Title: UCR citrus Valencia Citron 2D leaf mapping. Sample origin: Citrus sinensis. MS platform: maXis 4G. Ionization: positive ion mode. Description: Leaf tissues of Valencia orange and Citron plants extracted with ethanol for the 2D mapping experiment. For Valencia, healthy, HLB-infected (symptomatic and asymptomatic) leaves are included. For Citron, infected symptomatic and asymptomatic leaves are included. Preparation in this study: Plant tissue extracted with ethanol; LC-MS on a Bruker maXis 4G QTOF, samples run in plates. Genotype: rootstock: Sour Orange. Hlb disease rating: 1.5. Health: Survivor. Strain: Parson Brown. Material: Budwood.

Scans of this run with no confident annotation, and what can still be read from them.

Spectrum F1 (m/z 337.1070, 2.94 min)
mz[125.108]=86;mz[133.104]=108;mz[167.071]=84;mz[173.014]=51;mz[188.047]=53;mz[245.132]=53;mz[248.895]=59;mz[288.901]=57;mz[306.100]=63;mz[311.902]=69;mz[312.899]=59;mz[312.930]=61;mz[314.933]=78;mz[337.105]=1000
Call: Tentative composition C18H18NaO5+. This scan alone may not settle the call.

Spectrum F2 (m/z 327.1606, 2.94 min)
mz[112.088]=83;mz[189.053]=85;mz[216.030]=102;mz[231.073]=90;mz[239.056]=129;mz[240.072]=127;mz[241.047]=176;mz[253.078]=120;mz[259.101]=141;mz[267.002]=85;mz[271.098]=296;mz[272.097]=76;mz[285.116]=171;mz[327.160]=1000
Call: Mass differences fit C4H8 to 271.098. Tentative composition C20H23O4+. This scan alone may not settle the call.

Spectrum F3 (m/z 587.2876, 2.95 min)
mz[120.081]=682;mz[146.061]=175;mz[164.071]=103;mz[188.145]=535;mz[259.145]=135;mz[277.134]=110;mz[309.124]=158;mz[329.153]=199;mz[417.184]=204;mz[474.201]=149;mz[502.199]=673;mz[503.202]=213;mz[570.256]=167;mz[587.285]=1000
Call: Peaks explained: 570.256 C33H36N3O6+, 329.153 C23H21O2+, 146.061 C9H8NO+, 120.081 C8H10N+. Likely formula C33H38N4O6 ([M+H]+, ion C33H39N4O6+).

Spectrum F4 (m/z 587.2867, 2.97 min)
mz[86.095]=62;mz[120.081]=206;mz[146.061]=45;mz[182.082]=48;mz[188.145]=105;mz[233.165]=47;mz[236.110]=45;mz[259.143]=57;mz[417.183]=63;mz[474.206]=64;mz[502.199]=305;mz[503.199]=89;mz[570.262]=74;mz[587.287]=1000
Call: Mass differences fit NH3 to 570.262. Assigned ions: 570.262 C33H36N3O6+, 502.199 C28H28N3O6+, 259.143 C15H19N2O2+, 182.082 C9H12NO3+, 120.081 C8H10N+, 86.095 C5H12N+. Likely formula C33H38N4O6 ([M+H]+, ion C33H39N4O6+).

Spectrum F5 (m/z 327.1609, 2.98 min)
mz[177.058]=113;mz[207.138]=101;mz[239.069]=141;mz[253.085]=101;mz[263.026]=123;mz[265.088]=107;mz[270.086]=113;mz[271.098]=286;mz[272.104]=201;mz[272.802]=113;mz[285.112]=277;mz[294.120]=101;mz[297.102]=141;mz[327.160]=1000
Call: Mass differences fit C3H6 to 285.112, C4H8 to 271.098. Ion formula C20H23O4+; adduct and structure open. This scan alone may not settle the call.

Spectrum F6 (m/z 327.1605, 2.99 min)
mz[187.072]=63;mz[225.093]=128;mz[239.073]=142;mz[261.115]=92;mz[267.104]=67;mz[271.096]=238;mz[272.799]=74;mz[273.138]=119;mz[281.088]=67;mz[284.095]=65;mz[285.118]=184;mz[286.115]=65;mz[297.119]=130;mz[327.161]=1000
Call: Mass differences fit C4H8 to 271.096. Tentative composition C20H23O4+. This scan alone may not settle the call.

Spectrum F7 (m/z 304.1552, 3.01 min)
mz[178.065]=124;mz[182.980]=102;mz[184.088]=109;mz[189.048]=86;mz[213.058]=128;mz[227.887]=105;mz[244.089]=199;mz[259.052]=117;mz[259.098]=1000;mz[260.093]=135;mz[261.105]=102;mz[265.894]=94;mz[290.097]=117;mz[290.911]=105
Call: Mass differences fit C2H7N to 259.098. Tentative composition C17H22NO4+.

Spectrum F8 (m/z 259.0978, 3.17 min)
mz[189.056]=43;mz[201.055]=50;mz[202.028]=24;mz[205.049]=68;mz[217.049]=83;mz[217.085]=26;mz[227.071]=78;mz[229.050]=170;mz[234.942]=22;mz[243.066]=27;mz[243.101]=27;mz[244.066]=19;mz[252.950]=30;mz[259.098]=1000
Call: Mass differences fit CH4O to 227.071, C3H6 to 217.049. Assigned ions: 229.050 C13H9O4+, 227.071 C14H11O3+, 217.049 C12H9O4+, 205.049 C11H9O4+, 201.055 C12H9O3+, 189.056 C11H9O3+. Likely formula C15H14O4 ([M+H]+, ion C15H15O4+).
Possible structures for C15H14O4 [M+H]+ (probability): 0.24 Xanthoxyletin, COc1c2c(cc3oc(=O)ccc13)OC(C)(C)C=C2; 0.07 5-Methoxyseselin, COc1cc2c(c3oc(=O)ccc13)C=CC(C)(C)O2; 0.69 other

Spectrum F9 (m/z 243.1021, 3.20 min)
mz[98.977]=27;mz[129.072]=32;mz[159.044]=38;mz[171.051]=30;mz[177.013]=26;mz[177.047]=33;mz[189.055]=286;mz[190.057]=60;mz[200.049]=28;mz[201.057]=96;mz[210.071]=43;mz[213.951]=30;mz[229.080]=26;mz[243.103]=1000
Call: Main product ions: 189.055 C11H9O3+, 159.044 C10H7O2+. Ion formula C15H15O3+; adduct and structure open.

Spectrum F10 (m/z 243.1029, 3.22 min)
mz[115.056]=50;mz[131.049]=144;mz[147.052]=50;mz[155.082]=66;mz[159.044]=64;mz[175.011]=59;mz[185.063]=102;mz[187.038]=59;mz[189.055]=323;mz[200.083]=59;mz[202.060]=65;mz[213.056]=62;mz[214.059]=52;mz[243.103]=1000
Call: Main product ions: 189.055 C11H9O3+, 131.049 C9H7O+. Tentative composition C15H15O3+.

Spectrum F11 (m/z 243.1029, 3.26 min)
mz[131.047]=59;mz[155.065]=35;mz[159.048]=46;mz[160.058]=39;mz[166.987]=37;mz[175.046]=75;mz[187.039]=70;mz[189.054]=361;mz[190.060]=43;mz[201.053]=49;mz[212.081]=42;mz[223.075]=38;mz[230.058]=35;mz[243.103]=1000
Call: Mass differences fit C4H8 to 187.039. Peaks explained: 201.053 C12H9O3+, 189.054 C11H9O3+, 187.039 C11H7O3+. Tentative composition C15H15O3+.

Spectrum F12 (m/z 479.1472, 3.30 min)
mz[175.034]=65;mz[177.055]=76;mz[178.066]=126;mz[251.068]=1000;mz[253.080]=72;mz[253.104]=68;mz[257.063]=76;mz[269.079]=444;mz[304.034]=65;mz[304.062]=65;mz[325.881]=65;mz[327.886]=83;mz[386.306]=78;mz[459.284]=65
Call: Tentative composition C28H24NaO6+. This spectrum alone may not be enough to confirm it.

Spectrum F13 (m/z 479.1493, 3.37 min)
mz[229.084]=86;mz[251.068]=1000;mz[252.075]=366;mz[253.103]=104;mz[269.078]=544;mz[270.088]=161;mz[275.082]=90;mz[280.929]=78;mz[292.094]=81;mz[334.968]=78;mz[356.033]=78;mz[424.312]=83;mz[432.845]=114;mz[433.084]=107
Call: Tentative composition C28H24NaO6+. This spectrum alone may not be enough to confirm it.

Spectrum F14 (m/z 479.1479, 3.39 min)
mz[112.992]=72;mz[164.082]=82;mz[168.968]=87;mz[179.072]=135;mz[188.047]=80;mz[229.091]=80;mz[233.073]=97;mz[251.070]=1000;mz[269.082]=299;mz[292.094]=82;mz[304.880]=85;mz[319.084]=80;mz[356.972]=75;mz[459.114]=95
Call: Tentative formulas, best first: C22H27N2O8S+ (83% of fragment height).

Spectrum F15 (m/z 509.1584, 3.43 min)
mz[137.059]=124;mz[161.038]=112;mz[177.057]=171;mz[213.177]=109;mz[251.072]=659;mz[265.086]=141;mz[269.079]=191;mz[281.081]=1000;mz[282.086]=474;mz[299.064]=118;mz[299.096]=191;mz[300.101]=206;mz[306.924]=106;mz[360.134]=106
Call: Tentative formulas, best first: C23H29N2O9S+ (85% of fragment height).

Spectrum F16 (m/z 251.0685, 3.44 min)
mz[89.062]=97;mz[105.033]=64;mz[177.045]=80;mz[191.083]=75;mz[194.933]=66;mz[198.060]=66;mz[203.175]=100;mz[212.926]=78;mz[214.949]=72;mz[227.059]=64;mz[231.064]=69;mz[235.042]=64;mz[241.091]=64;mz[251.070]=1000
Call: Ion formula C14H12NaO3+; adduct and structure open. Another ion of the same compound would help confirm this.

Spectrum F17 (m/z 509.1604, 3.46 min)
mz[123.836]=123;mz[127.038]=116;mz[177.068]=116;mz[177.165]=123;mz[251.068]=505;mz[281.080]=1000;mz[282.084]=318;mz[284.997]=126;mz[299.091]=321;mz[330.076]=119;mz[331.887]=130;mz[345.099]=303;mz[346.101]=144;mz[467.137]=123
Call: Tentative formulas, best first: C19H29N2O14+ (72% of fragment height).

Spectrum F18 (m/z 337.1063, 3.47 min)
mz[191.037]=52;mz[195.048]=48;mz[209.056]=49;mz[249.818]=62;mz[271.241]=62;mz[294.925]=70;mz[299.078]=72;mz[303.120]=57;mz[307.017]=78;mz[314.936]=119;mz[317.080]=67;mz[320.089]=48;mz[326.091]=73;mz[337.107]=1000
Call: Tentative composition C20H17O5+. This scan alone may not settle the call.

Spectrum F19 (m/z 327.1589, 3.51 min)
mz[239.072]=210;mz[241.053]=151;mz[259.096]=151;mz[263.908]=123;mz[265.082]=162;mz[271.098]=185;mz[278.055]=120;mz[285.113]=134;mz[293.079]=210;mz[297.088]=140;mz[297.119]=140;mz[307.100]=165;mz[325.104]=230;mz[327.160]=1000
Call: Mass differences fit C3H6 to 285.113, C4H8 to 271.098, C5H8 to 259.096. Tentative composition C20H23O4+. Much of the strong signal is not assigned to this ion.

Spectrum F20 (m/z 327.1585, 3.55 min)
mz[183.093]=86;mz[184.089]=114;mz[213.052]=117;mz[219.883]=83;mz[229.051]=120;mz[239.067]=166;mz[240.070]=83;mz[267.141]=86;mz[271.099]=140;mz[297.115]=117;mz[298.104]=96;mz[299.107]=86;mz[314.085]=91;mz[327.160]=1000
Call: Fragments: 229.051 C13H9O4+, 213.052 C13H9O3+. Tentative composition C20H23O4+.

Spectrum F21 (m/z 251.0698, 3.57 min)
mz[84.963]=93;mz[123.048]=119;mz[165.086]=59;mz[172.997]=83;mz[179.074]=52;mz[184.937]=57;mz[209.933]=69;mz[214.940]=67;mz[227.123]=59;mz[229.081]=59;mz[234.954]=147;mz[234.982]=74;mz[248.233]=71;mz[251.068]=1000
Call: Tentative composition C14H12NaO3+. Another ion of the same compound would help confirm this.

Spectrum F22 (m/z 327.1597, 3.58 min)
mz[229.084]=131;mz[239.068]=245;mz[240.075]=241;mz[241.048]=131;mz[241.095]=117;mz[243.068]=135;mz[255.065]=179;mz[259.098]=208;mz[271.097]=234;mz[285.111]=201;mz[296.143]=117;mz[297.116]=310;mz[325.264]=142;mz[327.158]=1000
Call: Mass differences fit C3H6 to 285.111, C4H8 to 271.097, C5H8 to 259.098. Likely formula C20H22O4 ([M+H]+, ion C20H23O4+).

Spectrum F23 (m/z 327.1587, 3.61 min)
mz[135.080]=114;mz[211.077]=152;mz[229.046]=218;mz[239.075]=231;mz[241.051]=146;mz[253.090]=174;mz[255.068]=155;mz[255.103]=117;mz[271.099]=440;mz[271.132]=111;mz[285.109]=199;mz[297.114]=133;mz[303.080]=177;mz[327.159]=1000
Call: Likely formula C20H22O4 ([M+H]+, ion C20H23O4+).

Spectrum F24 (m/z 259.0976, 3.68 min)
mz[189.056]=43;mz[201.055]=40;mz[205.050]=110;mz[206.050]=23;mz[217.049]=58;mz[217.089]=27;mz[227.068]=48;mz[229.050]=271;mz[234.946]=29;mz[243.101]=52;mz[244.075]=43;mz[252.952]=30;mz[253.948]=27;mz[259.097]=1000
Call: Mass differences fit C3H6 to 217.049. Likely formula C15H14O4 ([M+H]+, ion C15H15O4+). This scan alone may not settle the call.
Possible structures for C15H14O4 [M+H]+ (probability): 0.09 5-Methoxyseselin, COc1cc2c(c3oc(=O)ccc13)C=CC(C)(C)O2; 0.08 Alloxanthoxyletin, COc1cc2oc(=O)ccc2c2c1C=CC(C)(C)O2; 0.08 4-methoxy-8,8-dimethylpyrano[2,3-f]chromen-2-one, COc1cc(=O)oc2c3c(ccc12)OC(C)(C)C=C3; 0.06 Xanthoxyletin, COc1c2c(cc3oc(=O)ccc13)OC(C)(C)C=C2; 0.03 Luvangetin, COc1c2c(cc3ccc(=O)oc13)C=CC(C)(C)O2; 0.66 other

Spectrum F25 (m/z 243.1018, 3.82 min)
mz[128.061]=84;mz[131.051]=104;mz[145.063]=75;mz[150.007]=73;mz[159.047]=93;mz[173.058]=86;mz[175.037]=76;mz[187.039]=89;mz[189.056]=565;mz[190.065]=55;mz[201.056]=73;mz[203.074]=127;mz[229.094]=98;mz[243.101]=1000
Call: Mass differences fit C3H6 to 201.056, C4H8 to 187.039. Fragment formulas: 189.056 C11H9O3+, 187.039 C11H7O3+, 173.058 C11H9O2+. Likely formula C15H14O3 ([M+H]+, ion C15H15O3+).
Possible structures (probability): 0.14 Micromarin F, COc1ccc2ccc(=O)oc2c1CC=C(C)CO as [M+H-H2O]+; 0.11 Auraptenol, C=C(C)C(O)Cc1c(OC)ccc2ccc(=O)oc12 as [M+H-H2O]+; 0.04 Meranzin, COc1ccc2ccc(=O)oc2c1CC(O)C(C)(C)O as [M+H-2H2O]+; 0.71 other

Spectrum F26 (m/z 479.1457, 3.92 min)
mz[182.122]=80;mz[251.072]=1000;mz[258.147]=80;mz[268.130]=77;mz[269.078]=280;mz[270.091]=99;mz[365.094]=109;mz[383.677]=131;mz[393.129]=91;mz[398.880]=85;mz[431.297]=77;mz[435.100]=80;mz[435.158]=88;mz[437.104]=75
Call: Likely formula C14H12O3 ([2M+Na]+, ion C28H24NaO6+). Another ion of the same compound would help confirm this.

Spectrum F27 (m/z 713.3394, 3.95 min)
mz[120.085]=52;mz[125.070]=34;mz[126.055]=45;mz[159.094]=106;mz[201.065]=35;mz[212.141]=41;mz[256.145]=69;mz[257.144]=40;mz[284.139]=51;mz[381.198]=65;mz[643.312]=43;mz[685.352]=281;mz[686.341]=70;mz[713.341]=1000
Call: Likely formula C37H44N8O7 ([M+H]+, ion C37H45N8O7+). This scan alone may not settle the call.
Possible structures for C37H44N8O7 [M+H]+ (probability): 0.19 CC1NC(=O)CNC(=O)CNC(=O)C(Cc2ccccc2)NC(=O)C(Cc2c[nH]c3ccccc23)NC(=O)C2CCCN2C(=O)C2CCCN2C1=O (in silico); 0.81 other

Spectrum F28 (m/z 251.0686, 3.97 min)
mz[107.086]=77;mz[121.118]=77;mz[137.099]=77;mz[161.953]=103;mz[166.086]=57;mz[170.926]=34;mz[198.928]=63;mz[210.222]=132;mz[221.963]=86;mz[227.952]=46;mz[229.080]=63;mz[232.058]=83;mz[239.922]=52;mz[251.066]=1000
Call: Ion formula C14H12NaO3+; adduct and structure open. Another ion of the same compound would help confirm this.

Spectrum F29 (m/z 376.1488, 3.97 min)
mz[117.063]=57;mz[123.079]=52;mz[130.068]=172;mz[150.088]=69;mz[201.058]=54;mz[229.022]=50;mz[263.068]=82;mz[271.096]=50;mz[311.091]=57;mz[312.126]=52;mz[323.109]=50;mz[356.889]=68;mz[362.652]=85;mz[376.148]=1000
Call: Tentative composition C22H22N3OS+. This scan alone may not settle the call.
